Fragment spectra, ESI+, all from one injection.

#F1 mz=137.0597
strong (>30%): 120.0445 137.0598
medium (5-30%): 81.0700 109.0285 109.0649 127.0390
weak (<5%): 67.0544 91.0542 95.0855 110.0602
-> Ion formula C8H9O2+; adduct and structure open. Eluted at 7.2 min.

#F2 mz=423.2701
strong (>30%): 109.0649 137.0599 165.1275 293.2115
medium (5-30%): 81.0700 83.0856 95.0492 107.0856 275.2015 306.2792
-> Tentative formulas, best first: C19H39N2O8+, score 0.32. Fragments with one fitting formula: 165.1275 C11H17O+, 137.0599 C8H9O2+, 109.0649 C7H9O+, 107.0856 C8H11+, 95.0492 C6H7O+, 83.0856 C6H11+, 81.0700 C6H9+. Eluted at 7.2 min.

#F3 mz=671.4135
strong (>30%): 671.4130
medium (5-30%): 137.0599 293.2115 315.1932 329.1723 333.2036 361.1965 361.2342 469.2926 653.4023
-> Best ion formula, uncertain: C37H60NaO9+. Estimated probability 0.86. Eluted at 7.2 min.

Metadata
Organism or sample type: Alternaria
Instrument: Q Exactive
Sample: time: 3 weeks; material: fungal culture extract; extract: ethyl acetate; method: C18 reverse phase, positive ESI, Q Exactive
Study: Chemical and Genetic Fungal Diversity
Tags: LCMS, ALTERNARIA
Repository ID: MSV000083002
